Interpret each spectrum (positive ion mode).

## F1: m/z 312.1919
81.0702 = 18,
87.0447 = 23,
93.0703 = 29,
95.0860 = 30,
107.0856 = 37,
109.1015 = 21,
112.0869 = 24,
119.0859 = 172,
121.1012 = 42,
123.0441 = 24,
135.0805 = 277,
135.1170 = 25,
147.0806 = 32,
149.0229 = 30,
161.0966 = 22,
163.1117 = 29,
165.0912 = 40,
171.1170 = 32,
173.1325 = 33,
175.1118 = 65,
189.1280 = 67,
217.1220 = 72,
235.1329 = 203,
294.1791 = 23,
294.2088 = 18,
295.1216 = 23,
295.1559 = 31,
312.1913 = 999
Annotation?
Ion formula probably C15H26N3O4+. This spectrum alone may not be enough to confirm it. tR 4.3 min.
Possible structures for C15H25N3O4 [M+H]+ (probability): 0.12 CCCCCC1OC(O)CC1n1cnc(CC(N)C(=O)O)c1; 0.88 something else

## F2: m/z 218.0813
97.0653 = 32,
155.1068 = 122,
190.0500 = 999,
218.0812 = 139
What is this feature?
Ion formula probably C12H12NO3+. tR 4.3 min.

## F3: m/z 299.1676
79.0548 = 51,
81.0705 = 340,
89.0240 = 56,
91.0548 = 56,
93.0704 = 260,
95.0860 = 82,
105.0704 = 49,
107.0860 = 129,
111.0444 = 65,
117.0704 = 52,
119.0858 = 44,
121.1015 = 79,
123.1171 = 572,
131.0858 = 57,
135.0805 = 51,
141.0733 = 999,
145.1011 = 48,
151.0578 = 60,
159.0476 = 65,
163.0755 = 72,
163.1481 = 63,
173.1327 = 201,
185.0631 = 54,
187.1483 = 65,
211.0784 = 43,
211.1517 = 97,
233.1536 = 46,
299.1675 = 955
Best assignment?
Ion formula probably C16H27O3S+. This scan alone may not settle the call. tR 4.3 min.

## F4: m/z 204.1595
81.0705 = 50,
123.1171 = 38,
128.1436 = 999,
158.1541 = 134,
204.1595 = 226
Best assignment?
Fragment formulas: 158.1541 C9H20NO+, 128.1436 C8H18N+, 81.0705 C6H9+. [M+H]+ of C10H21NO3; best candidate, uncertain: 3-amino-2-hydroxydecanoic acid, CCCCCCCC(N)C(O)C(=O)O. tR 4.4 min.
Possible structures for C10H21NO3 [M+H]+ (probability): 0.63 3-amino-2-hydroxydecanoic acid, CCCCCCCC(N)C(O)C(=O)O; 0.37 something else

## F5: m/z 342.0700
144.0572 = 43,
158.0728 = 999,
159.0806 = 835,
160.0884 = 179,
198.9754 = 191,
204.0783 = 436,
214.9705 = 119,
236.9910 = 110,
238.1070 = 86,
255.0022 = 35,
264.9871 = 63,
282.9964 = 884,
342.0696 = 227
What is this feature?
Fragment formulas: 282.9964 C12H12BrO3+, 264.9871 C12H10BrO2+, 236.9910 C11H10BrO+, 214.9705 C8H8BrO2+, 198.9754 C8H8BrO+, 159.0806 C11H11O+. Ion formula probably C15H21BrNO3+. tR 4.4 min.

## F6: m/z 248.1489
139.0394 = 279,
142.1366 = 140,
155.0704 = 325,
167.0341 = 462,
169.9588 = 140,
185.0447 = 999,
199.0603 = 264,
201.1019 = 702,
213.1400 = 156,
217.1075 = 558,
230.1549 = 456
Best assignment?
Neutral losses: CH5N to 217.1075. tR 4.6 min.

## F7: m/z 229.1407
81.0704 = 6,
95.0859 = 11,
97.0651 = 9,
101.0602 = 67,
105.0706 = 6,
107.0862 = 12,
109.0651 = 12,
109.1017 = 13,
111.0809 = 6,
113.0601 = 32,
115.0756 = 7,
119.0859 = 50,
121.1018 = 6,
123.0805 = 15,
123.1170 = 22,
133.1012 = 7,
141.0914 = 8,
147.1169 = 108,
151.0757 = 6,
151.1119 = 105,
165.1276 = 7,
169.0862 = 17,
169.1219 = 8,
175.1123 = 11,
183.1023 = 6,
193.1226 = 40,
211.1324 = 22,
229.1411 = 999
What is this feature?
C10H22NaO4+; most likely C10H22O4 as [M+Na]+. No structure assigned. Class: Organooxygen compounds. This ion alone may not settle the call. tR 4.6 min.

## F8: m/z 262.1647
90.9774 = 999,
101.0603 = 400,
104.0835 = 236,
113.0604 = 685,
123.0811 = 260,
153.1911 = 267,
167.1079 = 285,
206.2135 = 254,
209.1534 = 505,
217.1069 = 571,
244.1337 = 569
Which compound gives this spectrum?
Ion formula probably C12H24NO5+. This scan alone may not settle the call. tR 4.6 min.

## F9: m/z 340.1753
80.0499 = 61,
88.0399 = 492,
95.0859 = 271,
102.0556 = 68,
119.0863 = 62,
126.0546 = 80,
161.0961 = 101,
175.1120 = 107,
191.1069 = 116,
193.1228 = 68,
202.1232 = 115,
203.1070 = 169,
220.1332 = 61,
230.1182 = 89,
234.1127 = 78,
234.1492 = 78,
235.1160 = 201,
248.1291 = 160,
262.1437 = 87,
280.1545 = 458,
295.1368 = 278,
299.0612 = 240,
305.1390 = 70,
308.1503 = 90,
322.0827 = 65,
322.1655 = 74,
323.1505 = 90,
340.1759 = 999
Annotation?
Fragments: 280.1545 C15H22NO4+, 95.0859 C7H11+, 88.0399 C3H6NO2+. C17H26NO6+; most likely C17H25NO6 as [M+H]+. No structure assigned. Class: Carboxylic acids and derivatives. tR 4.7 min.

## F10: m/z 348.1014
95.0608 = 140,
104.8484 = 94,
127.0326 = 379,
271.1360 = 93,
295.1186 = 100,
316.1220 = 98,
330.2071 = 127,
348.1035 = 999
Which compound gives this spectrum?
Ion formula probably C16H18N3O4S+. tR 4.7 min.

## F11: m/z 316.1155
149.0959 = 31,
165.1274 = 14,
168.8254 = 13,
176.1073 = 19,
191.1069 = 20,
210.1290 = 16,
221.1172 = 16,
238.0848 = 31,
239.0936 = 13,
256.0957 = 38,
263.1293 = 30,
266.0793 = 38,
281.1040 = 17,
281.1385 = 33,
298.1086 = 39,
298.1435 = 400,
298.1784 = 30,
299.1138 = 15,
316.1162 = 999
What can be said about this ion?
The ion is C15H19NNaO5+. This ion alone may not settle the call. tR 4.7 min.

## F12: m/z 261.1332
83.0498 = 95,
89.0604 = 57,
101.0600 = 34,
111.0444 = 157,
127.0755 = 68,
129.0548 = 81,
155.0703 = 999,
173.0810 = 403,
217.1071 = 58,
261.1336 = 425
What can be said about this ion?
Likely magnesium adduct ion: MgC12H19N3O2+. tR 5.0 min.

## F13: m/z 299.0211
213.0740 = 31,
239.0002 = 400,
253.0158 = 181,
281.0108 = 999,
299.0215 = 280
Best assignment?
Formula candidates: C12H14Cl2NaO3+, score 0.11. Neutral losses: H2O to 281.0108, CH2O2 to 253.0158, C2H4O2 to 239.0002. tR 5.0 min.

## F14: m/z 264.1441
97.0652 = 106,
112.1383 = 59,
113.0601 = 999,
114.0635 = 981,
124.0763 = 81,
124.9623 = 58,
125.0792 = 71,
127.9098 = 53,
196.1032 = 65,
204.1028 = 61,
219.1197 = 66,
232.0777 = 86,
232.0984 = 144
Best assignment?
By mass alone: 124.0763 C7H10NO+, 113.0601 C6H9O2+, 97.0652 C6H9O+. tR 5.0 min.

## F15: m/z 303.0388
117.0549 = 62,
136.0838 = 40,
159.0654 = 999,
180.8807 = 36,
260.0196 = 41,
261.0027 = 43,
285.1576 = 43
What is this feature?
Formula candidates: C8H15O10S+, score 0.08. By mass alone: 117.0549 C5H9O3+. tR 5.0 min.

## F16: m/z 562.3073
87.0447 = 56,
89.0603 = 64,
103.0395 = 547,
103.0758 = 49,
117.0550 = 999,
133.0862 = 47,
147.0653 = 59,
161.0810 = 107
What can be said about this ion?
Fragments: 161.0810 C7H13O4+, 117.0550 C5H9O3+, 103.0395 C4H7O3+. [M+NH4]+ of C23H44O14; best candidate, uncertain: COC(=O)COCCOCCOCCOCCOCCOCCOCCOCCOCCOCC(=O)O. Class: Carboxylic acids and derivatives. tR 5.0 min.
Possible structures for C23H44O14 [M+NH4]+ (probability): 0.63 COC(=O)COCCOCCOCCOCCOCCOCCOCCOCCOCCOCC(=O)O; 0.37 something else

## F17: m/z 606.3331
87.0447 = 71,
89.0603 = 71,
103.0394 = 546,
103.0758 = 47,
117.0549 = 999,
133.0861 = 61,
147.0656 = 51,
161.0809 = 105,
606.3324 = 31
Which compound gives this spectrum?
Peaks explained: 161.0809 C7H13O4+, 117.0549 C5H9O3+, 103.0394 C4H7O3+. [M+NH4]+ of C25H48O15, probably COC(=O)COCCOCCOCCOCCOCCOCCOCCOCCOCCOCCOCC(=O)O. Class: Carboxylic acids and derivatives. tR 5.2 min.
Possible structures for C25H48O15 [M+NH4]+ (probability): 0.71 COC(=O)COCCOCCOCCOCCOCCOCCOCCOCCOCCOCCOCC(=O)O; 0.29 something else

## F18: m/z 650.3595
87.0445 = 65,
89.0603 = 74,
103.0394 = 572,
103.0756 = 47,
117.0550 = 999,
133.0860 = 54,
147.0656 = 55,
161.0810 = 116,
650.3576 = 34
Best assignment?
Fragment formulas: 161.0810 C7H13O4+, 147.0656 C6H11O4+, 117.0550 C5H9O3+, 103.0394 C4H7O3+, 89.0603 C4H9O2+, 87.0445 C4H7O2+. [M+NH4]+ of C27H52O16, probably COC(=O)COCCOCCOCCOCCOCCOCCOCCOCCOCCOCCOCCOCC(=O)O. Class: Carboxylic acids and derivatives. tR 5.3 min.
Possible structures for C27H52O16 [M+NH4]+ (probability): 0.71 COC(=O)COCCOCCOCCOCCOCCOCCOCCOCCOCCOCCOCCOCC(=O)O; 0.29 something else

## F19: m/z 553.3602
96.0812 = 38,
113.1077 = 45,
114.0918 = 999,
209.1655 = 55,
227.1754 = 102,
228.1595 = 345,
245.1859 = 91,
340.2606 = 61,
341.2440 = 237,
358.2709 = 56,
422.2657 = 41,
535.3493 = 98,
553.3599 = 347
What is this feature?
Formula candidates: C28H49N4O7+, score 0.46. By mass alone: 114.0918 C6H12NO+. tR 5.4 min.

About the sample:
Source given for the study: environmental samples
MS platform: Q Exactive
Study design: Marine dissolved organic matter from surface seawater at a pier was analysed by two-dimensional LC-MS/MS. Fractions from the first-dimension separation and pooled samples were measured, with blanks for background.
Setting: surface seawater, pier
Material: seawater dissolved organic matter
Method: acidic mobile phase
Data set: 2D-DOM I
Accession: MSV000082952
